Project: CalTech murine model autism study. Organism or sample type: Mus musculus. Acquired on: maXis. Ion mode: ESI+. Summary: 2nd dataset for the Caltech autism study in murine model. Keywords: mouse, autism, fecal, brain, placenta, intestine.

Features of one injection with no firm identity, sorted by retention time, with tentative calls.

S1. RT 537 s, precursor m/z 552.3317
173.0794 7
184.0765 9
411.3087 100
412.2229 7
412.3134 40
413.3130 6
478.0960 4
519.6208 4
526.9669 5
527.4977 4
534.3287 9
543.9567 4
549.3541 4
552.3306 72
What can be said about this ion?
Best ion formula, uncertain: C26H51NO9P+. Class: Glycerophospholipids. Confidence 0.75.
Peak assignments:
  552.3306: C26H51NO9P+ precursor
  411.3087: C24H43O5+
  184.0765: C12H10NO+
  173.0794: C8H13O4+

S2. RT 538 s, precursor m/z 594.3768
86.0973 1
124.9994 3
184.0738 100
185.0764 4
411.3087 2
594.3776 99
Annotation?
Tentatively the lipid PC 21:1;O (C29H56NO9P, [M+H]+). Confidence 0.54.

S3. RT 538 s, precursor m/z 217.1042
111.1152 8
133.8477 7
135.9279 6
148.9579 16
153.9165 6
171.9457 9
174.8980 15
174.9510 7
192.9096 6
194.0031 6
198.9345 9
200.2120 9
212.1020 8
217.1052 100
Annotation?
Likely inorganic or metal-containing ion. A better scan would help confirm this. Confidence 0.72.

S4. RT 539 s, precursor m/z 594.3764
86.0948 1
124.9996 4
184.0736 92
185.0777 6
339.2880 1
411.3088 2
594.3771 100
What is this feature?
Tentatively the lipid PC 21:1;O (C29H56NO9P, [M+H]+). Confidence 0.54.
Peak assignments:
  594.3771: C29H57NO9P+ precursor
  184.0736: C5H15NO4P+
  124.9996: C2H6O4P+

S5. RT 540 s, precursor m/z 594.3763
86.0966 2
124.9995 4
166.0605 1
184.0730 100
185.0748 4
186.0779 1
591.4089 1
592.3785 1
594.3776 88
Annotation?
Tentatively the lipid PC 21:1;O (C29H56NO9P, [M+H]+). Confidence 0.54.
Peak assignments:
  594.3776: C29H57NO9P+ precursor
  184.0730: C5H15NO4P+

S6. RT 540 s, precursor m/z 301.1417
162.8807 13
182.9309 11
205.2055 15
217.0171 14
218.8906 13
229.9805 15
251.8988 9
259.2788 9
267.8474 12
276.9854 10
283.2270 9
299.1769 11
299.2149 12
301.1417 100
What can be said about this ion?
Composition C16H22NaO4+; not identified further. Another ion of the same compound would help confirm this. Much of the strong signal is not assigned to this ion.

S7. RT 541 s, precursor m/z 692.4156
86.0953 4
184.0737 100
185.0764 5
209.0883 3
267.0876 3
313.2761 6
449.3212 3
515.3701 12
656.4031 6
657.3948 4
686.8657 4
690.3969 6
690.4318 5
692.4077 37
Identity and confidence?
Likely the lipid PC 26:3;O3 (C34H62NO11P, [M+H]+). Confidence 0.82.
Peak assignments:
  692.4077: C34H63NO11P+ precursor
  184.0737: C5H15NO4P+

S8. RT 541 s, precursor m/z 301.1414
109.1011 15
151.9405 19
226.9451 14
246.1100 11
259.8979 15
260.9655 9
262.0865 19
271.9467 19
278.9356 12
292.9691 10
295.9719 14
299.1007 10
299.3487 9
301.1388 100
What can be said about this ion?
Composition C16H22NaO4+; not identified further. Another ion of the same compound would help confirm this. Much of the strong signal is not assigned to this ion.
